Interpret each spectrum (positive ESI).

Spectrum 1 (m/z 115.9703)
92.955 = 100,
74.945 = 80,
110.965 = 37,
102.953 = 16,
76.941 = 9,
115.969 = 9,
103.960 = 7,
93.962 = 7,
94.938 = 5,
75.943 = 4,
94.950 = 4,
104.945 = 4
Reads as inorganic or metal-containing ion. (p = 0.80). Retention 545 s.

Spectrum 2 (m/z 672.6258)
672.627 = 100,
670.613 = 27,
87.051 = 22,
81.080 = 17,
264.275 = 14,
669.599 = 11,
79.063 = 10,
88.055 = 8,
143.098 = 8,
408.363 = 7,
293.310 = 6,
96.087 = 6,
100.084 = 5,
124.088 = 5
Tentative composition C42H83NNaO3+. Another ion of the same compound would help confirm this. Retention 443 s.

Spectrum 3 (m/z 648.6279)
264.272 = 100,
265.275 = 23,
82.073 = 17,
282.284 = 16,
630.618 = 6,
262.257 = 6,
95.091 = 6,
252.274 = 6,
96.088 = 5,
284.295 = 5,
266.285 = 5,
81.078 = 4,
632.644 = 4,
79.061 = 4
Composition C42H82NO3+; not identified further. This scan alone may not settle the call. Much of the strong signal is not assigned to this ion. Retention 435 s.

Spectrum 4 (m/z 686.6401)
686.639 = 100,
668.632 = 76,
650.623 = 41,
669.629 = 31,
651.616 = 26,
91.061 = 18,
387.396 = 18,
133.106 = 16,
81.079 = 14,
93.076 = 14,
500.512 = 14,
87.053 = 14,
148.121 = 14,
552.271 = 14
Mass differences fit H2O to 668.632, 2 H2O to 650.623. Retention 506 s.

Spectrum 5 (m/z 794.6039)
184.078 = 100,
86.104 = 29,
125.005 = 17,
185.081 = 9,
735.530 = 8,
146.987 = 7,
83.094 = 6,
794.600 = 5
Probably PC O-38:5, C46H84NO7P, as [M+H]+. (p = 0.81). Retention 421 s.
Assigned peaks: 184.078: C12H10NO+; 735.530: C43H76O7P+

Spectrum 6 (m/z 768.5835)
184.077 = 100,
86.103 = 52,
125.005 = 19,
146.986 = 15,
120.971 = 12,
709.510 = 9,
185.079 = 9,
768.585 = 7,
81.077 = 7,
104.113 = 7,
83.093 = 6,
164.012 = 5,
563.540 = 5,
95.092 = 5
Probably PC O-36:4, C44H82NO7P, as [M+H]+. (p = 0.75). Retention 452 s.
Assigned peaks: 146.986: C4H4O4P+; 164.012: C4H7NO4P+; 184.077: C12H10NO+; 563.540: C37H71O3+; 768.585: precursor

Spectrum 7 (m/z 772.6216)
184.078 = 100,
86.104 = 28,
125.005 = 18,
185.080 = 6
C44H87NO7P+; most likely C44H86NO7P as [M+H]+. No structure assigned. This scan alone may not settle the call. (p = 0.88). Retention 544 s.
Assigned peaks: 184.078: C12H10NO+

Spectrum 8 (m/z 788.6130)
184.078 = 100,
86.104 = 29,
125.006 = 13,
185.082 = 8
C44H87NO8P+; most likely C44H86NO8P as [M+H]+. No structure assigned. Class: Glycerophospholipids. (p = 0.95). Retention 450 s.
Assigned peaks: 184.078: C12H10NO+

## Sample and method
Species: Mus musculus
Acquired on: impact
Run details: extract: organic (dichloromethane:methanol 3:1); treatment: Leishmania major infection; time: 8 weeks post-infection; material: ear tissue, lesion site or matched center
Study: Leishmania major ear infection Apr 2017
